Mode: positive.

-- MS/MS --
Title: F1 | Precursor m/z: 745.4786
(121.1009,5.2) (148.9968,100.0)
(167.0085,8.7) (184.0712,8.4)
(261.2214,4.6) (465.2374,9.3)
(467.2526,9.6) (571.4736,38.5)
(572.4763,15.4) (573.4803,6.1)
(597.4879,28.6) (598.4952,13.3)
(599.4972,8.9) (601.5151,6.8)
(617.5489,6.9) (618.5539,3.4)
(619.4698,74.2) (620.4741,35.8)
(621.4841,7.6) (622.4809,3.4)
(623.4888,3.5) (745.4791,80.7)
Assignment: Best ion formula, uncertain: C41H71NaO8P+. Estimated probability 0.68. Retention time: 614 s.
Candidates for C41H71O8P [M+Na]+, with the chance of each: CCC=CCC=CCC=CCCCCCCCC(=O)OC(COC(=O)CCCCCCCC=CCC=CCCCCC)COP(=O)(O)OCC: 0.46 | something else: 0.54
Assigned peaks: m/z 121.1009 C9H13+ | m/z 148.9968 C2H7NaO4P+ | m/z 167.0085 C2H9NaO5P+ | m/z 261.2214 C18H29O+ | m/z 571.4736 C37H63O4+ (loss of C4H8NaO4P) | m/z 597.4879 C39H65O4+ (loss of C2H6NaO4P) | m/z 621.4841 C39H66NaO4+ (loss of C2H5O4P) | m/z 745.4791 C41H71NaO8P+ precursor

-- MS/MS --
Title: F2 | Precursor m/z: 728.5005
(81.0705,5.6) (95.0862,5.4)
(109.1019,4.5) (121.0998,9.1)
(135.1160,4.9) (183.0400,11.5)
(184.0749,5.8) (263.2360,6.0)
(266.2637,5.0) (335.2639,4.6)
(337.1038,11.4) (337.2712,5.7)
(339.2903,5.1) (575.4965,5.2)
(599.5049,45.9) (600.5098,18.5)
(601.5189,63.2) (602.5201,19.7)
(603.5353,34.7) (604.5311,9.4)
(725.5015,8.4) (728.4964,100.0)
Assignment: Fragments with one fitting formula: 135.1160 C10H15+, 95.0862 C7H11+, 81.0705 C6H9+. Retention time: 586 s.

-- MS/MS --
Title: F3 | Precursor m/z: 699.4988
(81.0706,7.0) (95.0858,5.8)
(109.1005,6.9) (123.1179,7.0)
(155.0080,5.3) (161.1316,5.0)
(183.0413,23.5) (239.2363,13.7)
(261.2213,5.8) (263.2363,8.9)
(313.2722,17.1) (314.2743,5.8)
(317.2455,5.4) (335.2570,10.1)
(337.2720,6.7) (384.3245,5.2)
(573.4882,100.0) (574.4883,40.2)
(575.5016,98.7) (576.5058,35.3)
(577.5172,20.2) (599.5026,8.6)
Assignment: [M+H]+ of C39H71O8P; a weak lead is CCC=CCC=CCC=CCCCCCCCC(=O)OC(COC(=O)CCCCCCCCCCCCCCC)COP(=O)(O)OCC or something close to it. Likely class: Glycerophospholipids. This scan alone may not settle the call. Estimated probability 0.60. Retention time: 630 s.
Candidates for C39H71O8P [M+H]+, with the chance of each: CCC=CCC=CCC=CCCCCCCCC(=O)OC(COC(=O)CCCCCCCCCCCCCCC)COP(=O)(O)OCC: 0.60 | something else: 0.40
Assigned peaks: m/z 81.0706 C6H9+ | m/z 95.0858 C7H11+ | m/z 109.1005 C8H13+ | m/z 161.1316 C12H17+ | m/z 183.0413 C5H12O5P+ | m/z 239.2363 C16H31O+ | m/z 261.2213 C18H29O+ | m/z 263.2363 C18H31O+ | m/z 313.2722 C19H37O3+ | m/z 317.2455 C21H33O2+ | m/z 335.2570 C21H35O3+ | m/z 337.2720 C21H37O3+ | m/z 573.4882 C37H65O4+ (loss of C2H7O4P) | m/z 575.5016 C37H67O4+ (loss of C2H5O4P) | m/z 577.5172 C37H69O4+ (loss of C2H3O4P) | m/z 599.5026 C39H67O4+ (loss of H5O4P)

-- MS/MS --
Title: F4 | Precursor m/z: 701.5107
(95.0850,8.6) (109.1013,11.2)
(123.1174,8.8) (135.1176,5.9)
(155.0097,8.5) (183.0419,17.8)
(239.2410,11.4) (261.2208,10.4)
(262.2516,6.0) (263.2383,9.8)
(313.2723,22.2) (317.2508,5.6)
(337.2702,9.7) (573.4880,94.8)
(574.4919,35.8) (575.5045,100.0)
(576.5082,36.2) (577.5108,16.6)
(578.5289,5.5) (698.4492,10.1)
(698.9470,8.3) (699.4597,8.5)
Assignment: [M+H]+ of C39H73O8P; a weak lead is 1-palmitoyl-2-linoleoyl-glycero-3-phosphoethanol, CCCCCC=CCC=CCCCCCCCC(=O)OC(COC(=O)CCCCCCCCCCCCCCC)COP(=O)(O)OCC or something close to it. Likely class: Glycerophospholipids. Estimated probability 0.53. Retention time: 595 s.
Candidates for C39H73O8P [M+H]+, with the chance of each: 1-palmitoyl-2-linoleoyl-glycero-3-phosphoethanol, CCCCCC=CCC=CCCCCCCCC(=O)OC(COC(=O)CCCCCCCCCCCCCCC)COP(=O)(O)OCC: 0.53 | CCCCCC=CCC=CCCCCCCCC(=O)OCC(COP(=O)(O)OCC)OC(=O)CCCCCCCCCCCCCCC: 0.13 | CCCCCC=CCC=CCCCCCCCC(=O)OC(COC(=O)C(C)CCCCCCCCCCCCC)COP(=O)(O)OCC: 0.03 | something else: 0.31
Assigned peaks: m/z 95.0850 C7H11+ | m/z 109.1013 C8H13+ | m/z 123.1174 C9H15+ | m/z 135.1176 C10H15+ | m/z 155.0097 C3H8O5P+ | m/z 183.0419 C5H12O5P+ | m/z 261.2208 C18H29O+ | m/z 313.2723 C19H37O3+ | m/z 573.4880 C37H65O4+ (loss of C2H9O4P) | m/z 575.5045 C37H67O4+ (loss of C2H7O4P)

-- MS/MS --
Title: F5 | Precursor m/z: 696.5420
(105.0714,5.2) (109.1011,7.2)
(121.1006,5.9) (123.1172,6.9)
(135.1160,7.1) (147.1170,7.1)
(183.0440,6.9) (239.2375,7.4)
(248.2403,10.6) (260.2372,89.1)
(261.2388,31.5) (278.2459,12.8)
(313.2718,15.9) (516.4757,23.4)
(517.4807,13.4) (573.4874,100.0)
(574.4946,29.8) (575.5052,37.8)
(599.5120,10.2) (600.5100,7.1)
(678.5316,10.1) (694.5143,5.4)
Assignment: Best ion formula, uncertain: C40H74NO8+. Likely class: Sphingolipids. Estimated probability 0.89. Retention time: 587 s.
Assigned peaks: m/z 109.1011 C8H13+ | m/z 121.1006 C9H13+ | m/z 123.1172 C9H15+ | m/z 135.1160 C10H15+ | m/z 147.1170 C11H15+ | m/z 183.0440 C12H7O2+ | m/z 239.2375 C16H31O+ | m/z 260.2372 C18H30N+ | m/z 313.2718 C19H37O3+ | m/z 516.4757 C34H62NO2+ (loss of C6H12O6) | m/z 517.4807 C31H65O5+ (loss of C9H9NO3) | m/z 573.4874 C37H65O4+ (loss of C3H9NO4) | m/z 574.4946 C37H66O4+• | m/z 575.5052 C37H67O4+ (loss of C3H7NO4) | m/z 678.5316 C40H72NO7+ (loss of H2O)

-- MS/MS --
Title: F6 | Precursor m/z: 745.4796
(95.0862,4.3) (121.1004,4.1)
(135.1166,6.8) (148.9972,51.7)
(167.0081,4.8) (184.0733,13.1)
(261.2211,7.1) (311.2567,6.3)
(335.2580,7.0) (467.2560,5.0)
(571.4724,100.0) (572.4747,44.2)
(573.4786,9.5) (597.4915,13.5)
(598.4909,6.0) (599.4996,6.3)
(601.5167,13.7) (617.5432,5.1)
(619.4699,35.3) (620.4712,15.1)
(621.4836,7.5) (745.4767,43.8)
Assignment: Best ion formula, uncertain: C41H71NaO8P+. Estimated probability 0.68. Retention time: 605 s.
Candidates for C41H71O8P [M+Na]+, with the chance of each: CCC=CCC=CCC=CCCCCCCCC(=O)OC(COC(=O)CCCCCCCC=CCC=CCCCCC)COP(=O)(O)OCC: 0.46 | something else: 0.54
Assigned peaks: m/z 95.0862 C7H11+ | m/z 121.1004 C9H13+ | m/z 135.1166 C10H15+ | m/z 148.9972 C2H7NaO4P+ | m/z 167.0081 C2H9NaO5P+ | m/z 184.0733 C9H12O4+• | m/z 261.2211 C18H29O+ | m/z 335.2580 C21H35O3+ | m/z 467.2560 C25H40O6P+ | m/z 571.4724 C37H63O4+ (loss of C4H8NaO4P) | m/z 621.4836 C39H66NaO4+ (loss of C2H5O4P) | m/z 745.4767 C41H71NaO8P+ precursor

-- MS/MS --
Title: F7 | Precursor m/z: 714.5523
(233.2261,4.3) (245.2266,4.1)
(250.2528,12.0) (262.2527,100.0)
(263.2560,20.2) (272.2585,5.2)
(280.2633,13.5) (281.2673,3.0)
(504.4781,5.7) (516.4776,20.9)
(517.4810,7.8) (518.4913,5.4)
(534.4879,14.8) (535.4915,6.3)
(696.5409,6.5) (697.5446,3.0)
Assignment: Tentatively the lipid HexCer 34:2;O3 (C40H75NO9, [M+H]+). Estimated probability 0.53. Retention time: 598 s.
Assigned peaks: m/z 233.2261 C17H29+ | m/z 245.2266 C18H29+ | m/z 250.2528 C17H32N+ | m/z 262.2527 C18H32N+ | m/z 272.2585 C16H34NO2+ | m/z 280.2633 C18H34NO+ | m/z 504.4781 C33H62NO2+ | m/z 516.4776 C34H62NO2+ (loss of C6H14O7) | m/z 518.4913 C34H64NO2+ (loss of C6H12O7) | m/z 534.4879 C34H64NO3+ (loss of C6H12O6) | m/z 696.5409 C40H74NO8+ (loss of H2O)

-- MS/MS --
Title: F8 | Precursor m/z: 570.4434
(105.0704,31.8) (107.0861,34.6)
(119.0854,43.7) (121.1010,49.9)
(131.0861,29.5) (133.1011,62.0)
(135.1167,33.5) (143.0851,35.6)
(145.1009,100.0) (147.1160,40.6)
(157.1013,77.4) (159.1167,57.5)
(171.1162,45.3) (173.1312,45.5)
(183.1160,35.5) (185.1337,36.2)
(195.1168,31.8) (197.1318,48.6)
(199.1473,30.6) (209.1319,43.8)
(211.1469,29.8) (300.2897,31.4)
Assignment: Fragments with one fitting formula: 171.1162 C13H15+, 159.1167 C12H15+, 157.1013 C12H13+, 147.1160 C11H15+, 145.1009 C11H13+, 143.0851 C11H11+, 135.1167 C10H15+, 133.1011 C10H13+, 131.0861 C10H11+, 121.1010 C9H13+, 119.0854 C9H11+, 107.0861 C8H11+, 105.0704 C8H9+. Retention time: 604 s.

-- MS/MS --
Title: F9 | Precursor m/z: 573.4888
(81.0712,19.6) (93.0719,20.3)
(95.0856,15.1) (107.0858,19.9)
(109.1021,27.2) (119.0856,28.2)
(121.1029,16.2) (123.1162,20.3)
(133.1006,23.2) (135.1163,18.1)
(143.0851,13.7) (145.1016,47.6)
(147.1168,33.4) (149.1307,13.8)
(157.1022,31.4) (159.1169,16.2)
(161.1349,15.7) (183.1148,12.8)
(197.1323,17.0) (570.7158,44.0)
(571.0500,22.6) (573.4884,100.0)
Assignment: Best ion formula, uncertain: C37H65O4+. This scan alone may not settle the call. Retention time: 634 s.

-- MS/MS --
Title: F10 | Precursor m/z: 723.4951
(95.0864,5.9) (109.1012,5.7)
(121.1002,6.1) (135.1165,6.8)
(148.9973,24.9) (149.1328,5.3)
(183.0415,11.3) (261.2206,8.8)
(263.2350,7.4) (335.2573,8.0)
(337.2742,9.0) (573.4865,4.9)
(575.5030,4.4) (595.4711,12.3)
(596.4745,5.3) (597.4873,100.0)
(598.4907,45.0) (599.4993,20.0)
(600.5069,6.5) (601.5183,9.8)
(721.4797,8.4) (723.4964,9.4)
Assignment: [M+Na]+ of C39H73O8P; a weak lead is CCCCCC=CCC=CCCCCCCCC(=O)OCC(COP(=O)(O)OCC)OC(=O)CCCCCCCCCCCCCCC or something close to it. Likely class: Glycerophospholipids. This ion alone may not settle the call. Estimated probability 0.52. Retention time: 604 s.
Assigned peaks: m/z 95.0864 C7H11+ | m/z 109.1012 C8H13+ | m/z 121.1002 C9H13+ | m/z 135.1165 C10H15+ | m/z 148.9973 C2H7NaO4P+ | m/z 149.1328 C11H17+ | m/z 261.2206 C18H29O+ | m/z 263.2350 C16H32NaO+ | m/z 335.2573 C21H35O3+ | m/z 337.2742 C21H37O3+ | m/z 599.4993 C37H68NaO4+ (loss of C2H5O4P) | m/z 601.5183 C37H70NaO4+ (loss of C2H3O4P) | m/z 723.4964 C39H73NaO8P+ precursor

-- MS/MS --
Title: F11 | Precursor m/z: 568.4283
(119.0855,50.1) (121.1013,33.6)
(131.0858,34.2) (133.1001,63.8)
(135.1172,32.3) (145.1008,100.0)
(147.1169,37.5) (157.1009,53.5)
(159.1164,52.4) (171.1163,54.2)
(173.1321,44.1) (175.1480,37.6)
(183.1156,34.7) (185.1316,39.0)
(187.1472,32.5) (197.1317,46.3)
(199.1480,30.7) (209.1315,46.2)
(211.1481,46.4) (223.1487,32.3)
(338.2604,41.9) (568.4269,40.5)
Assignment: Fragments with one fitting formula: 173.1321 C13H17+, 171.1163 C13H15+, 159.1164 C12H15+, 157.1009 C12H13+, 147.1169 C11H15+, 145.1008 C11H13+, 135.1172 C10H15+, 131.0858 C10H11+, 121.1013 C9H13+, 119.0855 C9H11+. Retention time: 581 s.

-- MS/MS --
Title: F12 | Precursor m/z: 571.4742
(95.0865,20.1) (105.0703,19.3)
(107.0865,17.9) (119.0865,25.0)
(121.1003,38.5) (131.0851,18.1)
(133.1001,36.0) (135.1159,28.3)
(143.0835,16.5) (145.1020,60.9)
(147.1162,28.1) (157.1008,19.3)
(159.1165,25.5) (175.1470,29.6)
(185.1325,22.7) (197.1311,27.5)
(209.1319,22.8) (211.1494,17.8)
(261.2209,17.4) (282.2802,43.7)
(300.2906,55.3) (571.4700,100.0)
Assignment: Fragments with one fitting formula: 159.1165 C12H15+, 157.1008 C12H13+, 147.1162 C11H15+, 135.1159 C10H15+, 131.0851 C10H11+, 121.1003 C9H13+, 105.0703 C8H9+. Retention time: 593 s.

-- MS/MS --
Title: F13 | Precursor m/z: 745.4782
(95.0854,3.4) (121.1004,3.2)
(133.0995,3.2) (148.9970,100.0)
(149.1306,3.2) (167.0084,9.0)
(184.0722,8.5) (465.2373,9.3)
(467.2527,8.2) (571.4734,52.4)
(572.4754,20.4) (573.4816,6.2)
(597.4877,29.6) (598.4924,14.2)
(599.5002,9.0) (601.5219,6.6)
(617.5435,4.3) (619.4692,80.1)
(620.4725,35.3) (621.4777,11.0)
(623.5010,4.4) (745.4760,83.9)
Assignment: Best ion formula, uncertain: C41H71NaO8P+. Estimated probability 0.68. Retention time: 613 s.
Candidates for C41H71O8P [M+Na]+, with the chance of each: CCC=CCC=CCC=CCCCCCCCC(=O)OC(COC(=O)CCCCCCCC=CCC=CCCCCC)COP(=O)(O)OCC: 0.46 | something else: 0.54
Assigned peaks: m/z 148.9970 C2H7NaO4P+ | m/z 167.0084 C2H9NaO5P+ | m/z 571.4734 C37H63O4+ (loss of C4H8NaO4P) | m/z 597.4877 C39H65O4+ (loss of C2H6NaO4P) | m/z 623.5010 C39H68NaO4+ (loss of C2H3O4P) | m/z 745.4760 C41H71NaO8P+ precursor

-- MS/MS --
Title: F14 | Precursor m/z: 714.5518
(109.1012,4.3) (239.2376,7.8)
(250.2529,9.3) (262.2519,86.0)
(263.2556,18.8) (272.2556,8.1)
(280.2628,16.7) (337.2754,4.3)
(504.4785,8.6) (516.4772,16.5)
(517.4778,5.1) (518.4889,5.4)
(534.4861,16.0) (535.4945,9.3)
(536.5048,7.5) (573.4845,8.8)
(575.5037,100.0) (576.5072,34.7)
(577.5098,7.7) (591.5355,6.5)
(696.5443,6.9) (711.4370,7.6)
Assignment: Tentatively the lipid HexCer 34:2;O3 (C40H75NO9, [M+H]+). Estimated probability 0.52. Retention time: 605 s.
Assigned peaks: m/z 109.1012 C8H13+ | m/z 239.2376 C16H31O+ | m/z 250.2529 C17H32N+ | m/z 262.2519 C18H32N+ | m/z 280.2628 C18H34NO+ | m/z 504.4785 C33H62NO2+ | m/z 516.4772 C34H62NO2+ (loss of C6H14O7) | m/z 534.4861 C34H64NO3+ (loss of C6H12O6) | m/z 536.5048 C34H66NO3+ (loss of C6H10O6) | m/z 573.4845 C37H65O4+ (loss of C3H11NO5) | m/z 575.5037 C37H67O4+ (loss of C3H9NO5) | m/z 591.5355 C38H71O4+ (loss of C2H5NO5)

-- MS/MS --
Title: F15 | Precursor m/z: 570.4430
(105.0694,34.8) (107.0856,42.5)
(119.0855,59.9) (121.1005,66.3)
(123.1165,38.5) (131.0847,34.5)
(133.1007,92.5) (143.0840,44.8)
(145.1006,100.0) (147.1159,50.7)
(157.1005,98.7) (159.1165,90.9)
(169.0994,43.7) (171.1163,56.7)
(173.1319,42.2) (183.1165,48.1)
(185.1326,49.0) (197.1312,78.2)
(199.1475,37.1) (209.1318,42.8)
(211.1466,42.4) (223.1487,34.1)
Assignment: Fragments with one fitting formula: 173.1319 C13H17+, 171.1163 C13H15+, 159.1165 C12H15+, 157.1005 C12H13+, 147.1159 C11H15+, 145.1006 C11H13+, 133.1007 C10H13+, 131.0847 C10H11+, 123.1165 C9H15+, 121.1005 C9H13+, 119.0855 C9H11+, 107.0856 C8H11+, 105.0694 C8H9+. Retention time: 606 s.

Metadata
Source given for the study: food metagenome
Mass spectrometer: maXis
Study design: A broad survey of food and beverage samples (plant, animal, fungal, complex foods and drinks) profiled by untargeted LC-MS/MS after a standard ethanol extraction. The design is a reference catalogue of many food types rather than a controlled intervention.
Extract: ethanol-water (19:1)
Material: Tomatoes_raw
Setting: solid material, frozen
Food category: food_source_plant
Method: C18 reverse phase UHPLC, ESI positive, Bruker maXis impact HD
Data set: GFOP - Food - Beverage - Data set 1
